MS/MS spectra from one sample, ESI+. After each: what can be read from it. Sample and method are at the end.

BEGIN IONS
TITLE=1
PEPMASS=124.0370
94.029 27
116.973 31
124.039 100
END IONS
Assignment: Best ion formula, uncertain: C4H7NNaO2+. This scan alone may not settle the call. Observed at 7.4 min.

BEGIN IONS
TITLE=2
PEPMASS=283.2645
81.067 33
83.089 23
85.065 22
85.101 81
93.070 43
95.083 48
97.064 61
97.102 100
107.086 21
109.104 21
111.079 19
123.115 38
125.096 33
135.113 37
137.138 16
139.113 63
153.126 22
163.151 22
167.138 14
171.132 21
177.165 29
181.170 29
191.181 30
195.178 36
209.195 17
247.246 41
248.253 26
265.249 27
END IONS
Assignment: The ion is C18H35O2+. Some main peaks are unassigned, so the spectrum may be mixed. Observed at 7.0 min.

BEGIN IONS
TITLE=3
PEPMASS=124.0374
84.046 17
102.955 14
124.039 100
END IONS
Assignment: Best ion formula, uncertain: C4H7NNaO2+. This scan alone may not settle the call. Observed at 7.1 min.

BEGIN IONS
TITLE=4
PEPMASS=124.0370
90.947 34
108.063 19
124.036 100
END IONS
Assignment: Best ion formula, uncertain: C4H7NNaO2+. This scan alone may not settle the call. Observed at 7.3 min.

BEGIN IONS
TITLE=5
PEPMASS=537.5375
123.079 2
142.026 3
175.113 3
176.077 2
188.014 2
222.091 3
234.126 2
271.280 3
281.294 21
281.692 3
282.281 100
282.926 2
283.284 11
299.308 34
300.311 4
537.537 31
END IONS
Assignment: The ion is C34H69N2O2+. This scan alone may not settle the call. Observed at 7.4 min.

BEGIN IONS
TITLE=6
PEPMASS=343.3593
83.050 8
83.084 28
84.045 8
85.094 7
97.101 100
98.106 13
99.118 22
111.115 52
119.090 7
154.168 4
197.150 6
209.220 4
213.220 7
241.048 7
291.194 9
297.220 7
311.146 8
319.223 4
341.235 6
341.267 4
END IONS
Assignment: Best ion formula, uncertain: C22H47O2+. This scan alone may not settle the call. Some main peaks are unassigned, so the spectrum may be mixed. Observed at 7.3 min.

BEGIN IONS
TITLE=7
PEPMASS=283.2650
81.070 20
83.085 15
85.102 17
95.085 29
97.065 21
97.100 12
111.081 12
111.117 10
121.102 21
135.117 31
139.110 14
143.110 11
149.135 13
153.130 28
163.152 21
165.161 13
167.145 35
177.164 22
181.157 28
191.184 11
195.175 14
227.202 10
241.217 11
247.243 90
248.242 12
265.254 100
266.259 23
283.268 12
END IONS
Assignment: The ion is C18H35O2+. This scan alone may not settle the call. Observed at 7.0 min.

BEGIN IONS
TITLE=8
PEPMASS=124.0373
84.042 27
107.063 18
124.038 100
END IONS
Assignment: Best ion formula, uncertain: C4H7NNaO2+. Observed at 7.4 min.

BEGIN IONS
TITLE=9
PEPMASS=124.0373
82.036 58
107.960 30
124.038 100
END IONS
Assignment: Best ion formula, uncertain: C4H7NNaO2+. This scan alone may not settle the call. Observed at 7.3 min.

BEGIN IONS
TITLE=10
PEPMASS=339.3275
81.070 21 C6H9+
83.085 43 C6H11+
85.102 44 C6H13+
95.086 34 C7H11+
97.101 32 C7H13+
99.117 26 C7H15+
111.117 22 C8H15+
125.096 20 C8H13O+
129.092 19 C7H13O2+
135.118 22 C10H15+
139.112 34 C9H15O+
149.134 48
153.127 51 C10H17O+
163.149 42
167.144 32 C11H19O+
177.166 20
181.159 21 C12H21O+
185.151 21
191.182 29
195.177 27
209.192 20
219.212 28
251.238 23 C17H31O+ (C5H12O lost)
303.306 97 C22H39+ (2 H2O lost)
304.311 21
321.317 100
322.326 25
339.326 19 C22H43O2+ precursor
END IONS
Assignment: The ion is C22H43O2+. Observed at 6.8 min.

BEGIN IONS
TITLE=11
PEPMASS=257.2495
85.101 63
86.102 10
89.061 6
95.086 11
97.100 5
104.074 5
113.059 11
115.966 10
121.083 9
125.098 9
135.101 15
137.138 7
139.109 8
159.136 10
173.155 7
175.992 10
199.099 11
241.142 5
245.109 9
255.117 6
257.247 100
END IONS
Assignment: The ion is C16H33O2+. This scan alone may not settle the call. Observed at 6.8 min.

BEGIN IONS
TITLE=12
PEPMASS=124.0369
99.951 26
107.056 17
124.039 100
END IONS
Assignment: Best ion formula, uncertain: C4H7NNaO2+. This scan alone may not settle the call. Observed at 7.4 min.

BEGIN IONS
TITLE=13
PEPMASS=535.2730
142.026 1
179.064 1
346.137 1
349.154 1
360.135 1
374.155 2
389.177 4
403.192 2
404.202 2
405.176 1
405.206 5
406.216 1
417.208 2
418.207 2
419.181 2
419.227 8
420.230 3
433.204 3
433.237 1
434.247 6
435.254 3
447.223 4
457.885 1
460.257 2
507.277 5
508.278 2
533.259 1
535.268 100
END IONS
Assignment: Losses from the precursor: CO to 507.277. Observed at 6.9 min.

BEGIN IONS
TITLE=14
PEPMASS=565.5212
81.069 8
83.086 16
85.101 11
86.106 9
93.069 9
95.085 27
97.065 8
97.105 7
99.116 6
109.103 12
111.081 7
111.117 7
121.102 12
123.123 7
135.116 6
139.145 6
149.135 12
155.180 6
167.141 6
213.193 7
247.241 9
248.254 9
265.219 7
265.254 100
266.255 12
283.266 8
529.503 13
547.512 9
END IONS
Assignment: The ion is C36H69O4+. This scan alone may not settle the call. Observed at 7.0 min.

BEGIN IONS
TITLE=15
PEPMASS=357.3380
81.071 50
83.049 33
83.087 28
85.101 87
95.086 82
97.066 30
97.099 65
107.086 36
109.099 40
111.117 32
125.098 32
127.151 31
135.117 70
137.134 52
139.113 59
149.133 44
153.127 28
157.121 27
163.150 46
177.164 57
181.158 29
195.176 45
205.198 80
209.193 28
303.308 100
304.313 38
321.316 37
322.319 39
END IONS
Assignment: The ion is C22H45O3+. This ion alone may not settle the call. Observed at 6.9 min.

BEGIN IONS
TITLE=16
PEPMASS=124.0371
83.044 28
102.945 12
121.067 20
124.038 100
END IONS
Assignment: Best ion formula, uncertain: C4H7NNaO2+. This scan alone may not settle the call. Observed at 7.2 min.

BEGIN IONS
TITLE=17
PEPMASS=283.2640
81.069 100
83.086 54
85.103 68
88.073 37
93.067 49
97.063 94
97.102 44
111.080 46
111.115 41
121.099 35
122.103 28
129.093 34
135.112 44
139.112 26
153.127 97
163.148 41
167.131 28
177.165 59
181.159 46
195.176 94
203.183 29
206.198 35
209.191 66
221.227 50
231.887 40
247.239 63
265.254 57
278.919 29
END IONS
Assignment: The ion is C18H35O2+. Some main peaks are unassigned, so the spectrum may be mixed. Observed at 7.0 min.

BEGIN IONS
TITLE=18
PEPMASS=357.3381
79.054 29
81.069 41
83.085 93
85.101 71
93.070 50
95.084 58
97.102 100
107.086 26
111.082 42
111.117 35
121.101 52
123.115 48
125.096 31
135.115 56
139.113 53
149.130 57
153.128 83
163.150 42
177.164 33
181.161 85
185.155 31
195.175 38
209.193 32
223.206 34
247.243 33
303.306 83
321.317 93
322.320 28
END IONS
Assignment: Ion C22H45O3+, likely [M+H]+ of C22H44O3; structure open. Observed at 6.8 min.

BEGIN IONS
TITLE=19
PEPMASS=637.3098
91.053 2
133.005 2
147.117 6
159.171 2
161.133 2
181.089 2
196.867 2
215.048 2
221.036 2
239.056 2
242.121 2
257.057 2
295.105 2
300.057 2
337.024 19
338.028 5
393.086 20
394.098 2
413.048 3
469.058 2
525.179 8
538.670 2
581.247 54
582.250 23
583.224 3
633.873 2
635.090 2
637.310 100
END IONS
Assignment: Losses from the precursor: C4H8 to 581.247. Small ions: 147.117 C11H15+. Observed at 6.7 min.
